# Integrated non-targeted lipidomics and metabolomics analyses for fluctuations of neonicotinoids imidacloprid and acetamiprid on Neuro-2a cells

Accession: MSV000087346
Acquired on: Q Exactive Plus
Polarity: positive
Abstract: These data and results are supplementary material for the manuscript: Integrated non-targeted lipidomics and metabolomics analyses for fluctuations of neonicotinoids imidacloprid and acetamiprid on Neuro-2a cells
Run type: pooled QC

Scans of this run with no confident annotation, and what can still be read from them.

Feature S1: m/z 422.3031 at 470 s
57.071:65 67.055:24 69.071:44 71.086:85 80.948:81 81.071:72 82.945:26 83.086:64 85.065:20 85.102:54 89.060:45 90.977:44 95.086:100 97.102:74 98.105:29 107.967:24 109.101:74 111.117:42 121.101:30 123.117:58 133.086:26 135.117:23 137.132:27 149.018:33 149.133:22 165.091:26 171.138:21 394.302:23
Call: Fragments with one fitting formula: 171.138 C10H19O2+, 149.133 C11H17+, 137.132 C10H17+, 135.117 C10H15+, 133.086 C6H13O3+, 121.101 C9H13+, 111.117 C8H15+, 109.101 C8H13+, 97.102 C7H13+, 95.086 C7H11+, 89.060 C4H9O2+, 85.102 C6H13+, 85.065 C5H9O+, 83.086 C6H11+, 81.071 C6H9+, 71.086 C5H11+, 69.071 C5H9+, 67.055 C5H7+, 57.071 C4H9+. Often a marker: 133.086 (polyethylene glycol unit), 89.060 (polyethylene glycol unit); isomers are possible.

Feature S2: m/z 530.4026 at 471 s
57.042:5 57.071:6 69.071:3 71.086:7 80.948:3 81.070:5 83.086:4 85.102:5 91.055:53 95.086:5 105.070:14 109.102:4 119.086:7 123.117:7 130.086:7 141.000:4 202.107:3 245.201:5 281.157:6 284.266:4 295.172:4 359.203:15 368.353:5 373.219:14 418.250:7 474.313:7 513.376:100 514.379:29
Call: Ranked ion formulas (unconfirmed): C27H57NNaO7+ (74% of fragment height); C33H56NO2S+ (78% of fragment height). Fragments with one fitting formula: 119.086 C9H11+, 105.070 C8H9+, 95.086 C7H11+, 91.055 C7H7+, 81.070 C6H9+, 71.086 C5H11+, 57.071 C4H9+. Often a marker: 91.055 (benzyl or tropylium); isomers are possible.

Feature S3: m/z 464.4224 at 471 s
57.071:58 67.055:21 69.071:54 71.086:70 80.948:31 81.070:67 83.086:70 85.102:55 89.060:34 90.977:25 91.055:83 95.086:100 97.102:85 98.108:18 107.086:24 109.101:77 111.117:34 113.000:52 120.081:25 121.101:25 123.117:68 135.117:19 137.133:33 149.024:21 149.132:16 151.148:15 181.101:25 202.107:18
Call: C26H59NO3P+; most likely C26H55O3P as [M+NH4]+. No structure assigned. This ion alone may not settle the call.
Assigned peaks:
  m/z 151.148 C11H19+
  m/z 149.132 C11H17+
  m/z 137.133 C10H17+
  m/z 135.117 C10H15+
  m/z 121.101 C9H13+
  m/z 111.117 C8H15+
  m/z 109.101 C8H13+
  m/z 107.086 C8H11+
  m/z 97.102 C7H13+
  m/z 95.086 C7H11+
  m/z 91.055 C7H7+
  m/z 85.102 C6H13+
  m/z 83.086 C6H11+
  m/z 81.070 C6H9+
  m/z 71.086 C5H11+
  m/z 69.071 C5H9+
  m/z 67.055 C5H7+
  m/z 57.071 C4H9+

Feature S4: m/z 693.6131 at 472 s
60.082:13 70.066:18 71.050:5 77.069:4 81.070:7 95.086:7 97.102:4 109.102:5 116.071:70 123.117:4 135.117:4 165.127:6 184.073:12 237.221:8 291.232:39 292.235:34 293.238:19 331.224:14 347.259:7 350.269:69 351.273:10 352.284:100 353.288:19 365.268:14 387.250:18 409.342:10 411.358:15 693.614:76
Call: Ranked ion formulas (unconfirmed): C42H81N2O5+ (79% of fragment height). If C42H81N2O5+: main product ions: 411.358 C24H47N2O3+, 409.342 C24H45N2O3+, 365.268 C22H37O4+, 352.284 C21H38NO3+, 350.269 C21H36NO3+, 347.259 C22H35O3+, 331.224 C16H31N2O5+, 291.232 C19H31O2+, 165.127 C11H17O+, 135.117 C10H15+, 116.071 C5H10NO2+, 109.102 C8H13+, 97.102 C7H13+, 95.086 C7H11+, 81.070 C6H9+, 71.050 C4H7O+, 70.066 C4H8N+, 60.082 C3H10N+.

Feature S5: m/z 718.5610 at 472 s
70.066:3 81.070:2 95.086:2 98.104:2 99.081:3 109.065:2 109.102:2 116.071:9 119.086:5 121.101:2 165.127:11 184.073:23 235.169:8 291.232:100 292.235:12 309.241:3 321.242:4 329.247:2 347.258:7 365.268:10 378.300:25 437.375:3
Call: Best ion formula, uncertain: C43H76NO7+.
Assigned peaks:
  m/z 378.300 C23H40NO3+
  m/z 365.268 C22H37O4+
  m/z 347.258 C22H35O3+
  m/z 291.232 C19H31O2+
  m/z 235.169 C15H23O2+
  m/z 184.073 C9H12O4+•
  m/z 165.127 C11H17O+
  m/z 119.086 C9H11+

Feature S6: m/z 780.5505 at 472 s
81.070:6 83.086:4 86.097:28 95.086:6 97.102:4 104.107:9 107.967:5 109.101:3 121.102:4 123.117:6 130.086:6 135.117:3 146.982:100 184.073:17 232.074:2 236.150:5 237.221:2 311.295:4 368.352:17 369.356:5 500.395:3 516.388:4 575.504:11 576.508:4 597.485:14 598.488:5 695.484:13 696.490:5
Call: C42H80NNaO8P+; most likely C42H80NO8P as [M+Na]+. No structure assigned.
Assigned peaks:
  m/z 368.352 C23H46NO2+
  m/z 236.150 C10H22NO5+
  m/z 146.982 C2H5NaO4P+
  m/z 130.086 C6H12NO2+
  m/z 121.102 C9H13+
  m/z 104.107 C5H14NO+
  m/z 95.086 C7H11+
  m/z 86.097 C5H12N+
  m/z 81.070 C6H9+

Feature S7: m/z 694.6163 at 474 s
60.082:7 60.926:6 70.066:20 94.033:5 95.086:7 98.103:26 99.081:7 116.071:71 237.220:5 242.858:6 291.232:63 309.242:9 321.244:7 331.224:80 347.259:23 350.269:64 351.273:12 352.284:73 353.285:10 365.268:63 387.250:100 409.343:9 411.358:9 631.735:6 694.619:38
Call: Fragments with one fitting formula: 116.071 C5H10NO2+, 99.081 C6H11O+, 95.086 C7H11+, 70.066 C4H8N+, 60.082 C3H10N+. Often a marker: 70.066 (proline immonium); isomers are possible.

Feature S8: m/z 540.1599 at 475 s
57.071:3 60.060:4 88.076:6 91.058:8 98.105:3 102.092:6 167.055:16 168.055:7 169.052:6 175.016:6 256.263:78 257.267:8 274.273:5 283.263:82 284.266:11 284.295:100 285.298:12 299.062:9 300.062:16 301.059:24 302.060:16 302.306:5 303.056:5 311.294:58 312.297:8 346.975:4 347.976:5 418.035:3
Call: Fragments with one fitting formula: 168.055 C10H6N3+, 102.092 C5H12NO+, 88.076 C4H10NO+.
